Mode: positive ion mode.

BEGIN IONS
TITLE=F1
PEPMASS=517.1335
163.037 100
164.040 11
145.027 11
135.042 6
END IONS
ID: Best ion formula, uncertain: C25H25O12+. Another ion of the same compound would help confirm this. Elutes at 4.0 min.

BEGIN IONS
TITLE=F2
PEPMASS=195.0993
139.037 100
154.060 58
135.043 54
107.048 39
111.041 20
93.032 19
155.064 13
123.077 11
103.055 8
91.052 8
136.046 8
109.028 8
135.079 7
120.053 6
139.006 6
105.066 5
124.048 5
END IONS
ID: Precursor loses C4H8 to 139.037. Best ion formula, uncertain: C9H16NaO3+. May be an in-source fragment. Estimated probability 0.57. Elutes at 4.4 min.

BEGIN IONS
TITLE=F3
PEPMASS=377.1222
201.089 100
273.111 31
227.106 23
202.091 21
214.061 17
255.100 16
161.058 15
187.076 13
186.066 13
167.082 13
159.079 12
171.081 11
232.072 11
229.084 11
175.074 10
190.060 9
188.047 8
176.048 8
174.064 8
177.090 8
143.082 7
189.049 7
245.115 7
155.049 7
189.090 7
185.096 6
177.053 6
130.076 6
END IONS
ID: Precursor loses C6H8O6 to 201.089. Best ion formula, uncertain: C19H21O8+. This scan alone may not settle the call. Elutes at 4.5 min.

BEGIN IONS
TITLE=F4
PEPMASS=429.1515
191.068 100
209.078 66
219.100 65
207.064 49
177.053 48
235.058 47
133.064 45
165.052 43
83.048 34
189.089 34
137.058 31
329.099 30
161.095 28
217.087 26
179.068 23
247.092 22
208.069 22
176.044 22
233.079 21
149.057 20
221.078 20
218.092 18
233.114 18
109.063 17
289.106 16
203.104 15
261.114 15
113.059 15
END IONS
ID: [M+Na]+ of C21H26O8; a weak lead is CC=C(C)C(=O)OC(c1cc(OC)c2c(c1)OCO2)C(C)OC(=O)C1(C)OC1C or something close to it. Class: Benzodioxoles. Estimated probability 0.50. Elutes at 6.7 min.
Chance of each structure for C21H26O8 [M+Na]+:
CC=C(C)C(=O)OC(c1cc(OC)c2c(c1)OCO2)C(C)OC(=O)C1(C)OC1C 19%
COc1cc(C(OC(=O)C=C(C)C)C(C)OC(=O)C2(C)OC2C)cc2c1OCO2 14%
something else 67%

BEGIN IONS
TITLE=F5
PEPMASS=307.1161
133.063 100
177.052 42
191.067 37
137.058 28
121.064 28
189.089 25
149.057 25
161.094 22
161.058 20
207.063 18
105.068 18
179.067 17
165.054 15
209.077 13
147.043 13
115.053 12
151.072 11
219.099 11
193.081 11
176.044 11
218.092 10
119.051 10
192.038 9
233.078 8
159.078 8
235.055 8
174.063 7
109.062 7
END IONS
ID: Precursor loses C6H10O4 to 161.058. By mass alone: 115.053 C9H7+. Formula: undetermined. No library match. Elutes at 6.8 min.

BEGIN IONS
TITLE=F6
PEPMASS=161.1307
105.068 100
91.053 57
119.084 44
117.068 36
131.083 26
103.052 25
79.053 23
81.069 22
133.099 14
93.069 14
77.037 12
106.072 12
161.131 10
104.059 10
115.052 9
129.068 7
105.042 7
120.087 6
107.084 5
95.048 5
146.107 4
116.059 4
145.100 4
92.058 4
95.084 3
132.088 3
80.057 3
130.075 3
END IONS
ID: Precursor loses C2H4 to 133.099, C3H6 to 119.084, C4H8 to 105.068, C5H8 to 93.069. Formula: undetermined. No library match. Elutes at 7.9 min.

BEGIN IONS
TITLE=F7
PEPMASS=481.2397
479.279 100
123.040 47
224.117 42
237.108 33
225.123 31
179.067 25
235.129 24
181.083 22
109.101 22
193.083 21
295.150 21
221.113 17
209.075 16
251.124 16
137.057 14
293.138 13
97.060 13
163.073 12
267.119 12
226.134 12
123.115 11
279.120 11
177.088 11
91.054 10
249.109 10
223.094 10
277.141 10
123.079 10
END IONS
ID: By mass alone: 109.101 C8H13+, 91.054 C7H7+. Formula: undetermined. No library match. Elutes at 9.9 min.

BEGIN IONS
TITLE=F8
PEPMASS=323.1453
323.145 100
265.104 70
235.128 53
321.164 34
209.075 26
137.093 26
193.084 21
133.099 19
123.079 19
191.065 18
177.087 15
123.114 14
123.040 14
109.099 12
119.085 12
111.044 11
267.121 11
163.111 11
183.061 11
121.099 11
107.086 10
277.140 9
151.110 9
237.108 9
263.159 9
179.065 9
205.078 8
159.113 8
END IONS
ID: Precursor loses CH2O2 to 277.140, C6H10O4 to 177.087. By mass alone: 119.085 C9H11+, 107.086 C8H11+. Formula: undetermined. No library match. Elutes at 10.7 min.

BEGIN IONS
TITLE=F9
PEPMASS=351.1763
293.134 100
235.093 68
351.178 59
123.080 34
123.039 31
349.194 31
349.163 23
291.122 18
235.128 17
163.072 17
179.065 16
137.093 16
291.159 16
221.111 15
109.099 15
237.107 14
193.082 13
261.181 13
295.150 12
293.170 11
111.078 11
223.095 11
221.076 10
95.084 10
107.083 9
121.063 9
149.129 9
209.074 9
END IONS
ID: C17H28NaO6+; most likely C17H28O6 as [M+Na]+. No structure assigned. Estimated probability 0.80. Elutes at 11.2 min.

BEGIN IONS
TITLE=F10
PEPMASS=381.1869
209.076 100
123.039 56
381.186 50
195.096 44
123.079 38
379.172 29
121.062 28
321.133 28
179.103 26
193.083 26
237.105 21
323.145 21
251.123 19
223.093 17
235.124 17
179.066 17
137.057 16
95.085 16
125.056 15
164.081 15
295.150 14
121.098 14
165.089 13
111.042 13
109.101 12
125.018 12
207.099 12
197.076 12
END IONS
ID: By mass alone: 109.101 C8H13+, 95.085 C7H11+. Formula: undetermined. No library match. Elutes at 11.9 min.

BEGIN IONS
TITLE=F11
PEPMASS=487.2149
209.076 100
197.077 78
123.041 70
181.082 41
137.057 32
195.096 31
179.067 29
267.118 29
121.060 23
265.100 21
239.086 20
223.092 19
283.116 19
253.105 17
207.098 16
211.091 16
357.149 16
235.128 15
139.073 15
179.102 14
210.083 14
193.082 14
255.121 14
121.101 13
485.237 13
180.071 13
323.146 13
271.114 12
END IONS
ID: By mass alone: 121.101 C9H13+. Formula: undetermined. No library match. Elutes at 12.3 min.

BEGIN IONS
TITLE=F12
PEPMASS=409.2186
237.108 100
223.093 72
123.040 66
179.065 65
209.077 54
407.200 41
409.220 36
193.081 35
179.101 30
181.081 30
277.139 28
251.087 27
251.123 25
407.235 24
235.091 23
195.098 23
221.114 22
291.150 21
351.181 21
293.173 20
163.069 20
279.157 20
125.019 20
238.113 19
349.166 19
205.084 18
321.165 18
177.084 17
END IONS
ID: Formula: undetermined. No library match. Elutes at 12.6 min.

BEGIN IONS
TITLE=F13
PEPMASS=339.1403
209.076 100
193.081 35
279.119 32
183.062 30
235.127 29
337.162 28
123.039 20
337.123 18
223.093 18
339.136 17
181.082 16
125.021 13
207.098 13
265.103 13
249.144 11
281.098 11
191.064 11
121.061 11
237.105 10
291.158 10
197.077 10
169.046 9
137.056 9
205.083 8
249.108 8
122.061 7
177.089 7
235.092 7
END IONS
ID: Precursor loses C2H4O2 to 279.119, C5H8O4 to 207.098. Best ion formula, uncertain: C15H24NaO7+. This spectrum alone may not be enough to confirm it. Much of the strong signal is not assigned to this ion. Elutes at 12.7 min.

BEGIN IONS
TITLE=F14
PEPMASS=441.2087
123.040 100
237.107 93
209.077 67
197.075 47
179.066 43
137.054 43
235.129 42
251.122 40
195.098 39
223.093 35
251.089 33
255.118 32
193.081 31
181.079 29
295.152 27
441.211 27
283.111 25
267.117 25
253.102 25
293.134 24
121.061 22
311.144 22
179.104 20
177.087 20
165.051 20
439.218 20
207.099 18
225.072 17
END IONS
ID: Formula: undetermined. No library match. Elutes at 12.9 min.

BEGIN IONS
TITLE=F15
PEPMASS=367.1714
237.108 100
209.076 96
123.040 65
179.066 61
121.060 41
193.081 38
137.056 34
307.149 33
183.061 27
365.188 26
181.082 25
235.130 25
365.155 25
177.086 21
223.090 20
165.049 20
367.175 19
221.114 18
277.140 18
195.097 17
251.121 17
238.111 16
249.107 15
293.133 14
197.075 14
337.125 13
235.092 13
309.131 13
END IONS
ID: Precursor loses C2H4O2 to 307.149, C6H10O4 to 221.114. Best ion formula, uncertain: C17H28NaO7+. This spectrum alone may not be enough to confirm it. Much of the strong signal is not assigned to this ion. Elutes at 12.9 min.

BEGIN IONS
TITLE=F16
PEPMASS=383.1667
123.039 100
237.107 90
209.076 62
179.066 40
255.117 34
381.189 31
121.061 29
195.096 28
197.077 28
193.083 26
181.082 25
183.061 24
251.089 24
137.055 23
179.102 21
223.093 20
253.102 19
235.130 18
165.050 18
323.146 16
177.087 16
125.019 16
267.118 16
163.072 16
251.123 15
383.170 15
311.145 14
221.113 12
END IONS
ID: Precursor loses C2H4O2 to 323.146, C5H8O4 to 251.123, C6H10O5 to 221.113. Best ion formula, uncertain: C17H28NaO8+. This scan alone may not settle the call. Elutes at 13.0 min.

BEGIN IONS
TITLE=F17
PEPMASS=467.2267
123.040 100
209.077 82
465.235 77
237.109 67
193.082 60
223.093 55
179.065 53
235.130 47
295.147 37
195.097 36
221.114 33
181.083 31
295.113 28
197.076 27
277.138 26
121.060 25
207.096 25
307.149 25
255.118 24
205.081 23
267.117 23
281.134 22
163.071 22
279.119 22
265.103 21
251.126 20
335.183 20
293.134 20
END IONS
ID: Precursor loses C5H8O4 to 335.183. Formula: undetermined. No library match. Elutes at 13.0 min.

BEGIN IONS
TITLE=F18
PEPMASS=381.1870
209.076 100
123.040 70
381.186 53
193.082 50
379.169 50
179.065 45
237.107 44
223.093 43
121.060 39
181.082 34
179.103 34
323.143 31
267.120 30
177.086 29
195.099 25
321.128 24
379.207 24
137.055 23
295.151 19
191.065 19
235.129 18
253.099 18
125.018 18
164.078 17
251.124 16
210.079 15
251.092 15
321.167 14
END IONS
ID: Precursor loses C2H4O2 to 321.167. Best ion formula, uncertain: C18H30NaO7+. This spectrum alone may not be enough to confirm it. Elutes at 13.0 min.

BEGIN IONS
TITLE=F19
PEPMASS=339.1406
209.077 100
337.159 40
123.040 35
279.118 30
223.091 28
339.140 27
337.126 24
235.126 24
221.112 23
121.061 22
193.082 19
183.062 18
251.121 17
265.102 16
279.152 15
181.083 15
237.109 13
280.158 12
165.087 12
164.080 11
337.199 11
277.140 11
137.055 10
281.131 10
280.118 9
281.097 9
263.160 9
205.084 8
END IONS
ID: Precursor loses C2H4O2 to 279.118. Best ion formula, uncertain: C15H24NaO7+. This spectrum alone may not be enough to confirm it. Elutes at 13.1 min.

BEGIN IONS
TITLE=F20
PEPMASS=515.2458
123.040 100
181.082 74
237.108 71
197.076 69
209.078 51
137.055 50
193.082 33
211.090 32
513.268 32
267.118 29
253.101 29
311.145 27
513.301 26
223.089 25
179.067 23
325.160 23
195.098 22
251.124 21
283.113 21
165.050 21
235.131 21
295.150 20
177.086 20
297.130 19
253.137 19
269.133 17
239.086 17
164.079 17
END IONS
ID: Best ion formula, uncertain: C23H40NaO11+. This scan alone may not settle the call. Elutes at 13.1 min.

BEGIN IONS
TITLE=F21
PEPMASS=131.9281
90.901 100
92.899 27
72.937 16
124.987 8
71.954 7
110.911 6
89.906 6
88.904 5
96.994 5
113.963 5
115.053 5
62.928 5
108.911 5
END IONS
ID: Reads as inorganic or metal-containing ion. Estimated probability 0.80. Elutes at 13.3 min.

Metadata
Source given for the study: food metagenome
Mass spectrometer: maXis
This injection: material: not entered; method: C18 reverse phase UHPLC, ESI positive, Bruker maXis impact HD
Study: GFOP - Food - Beverage - Data set 1
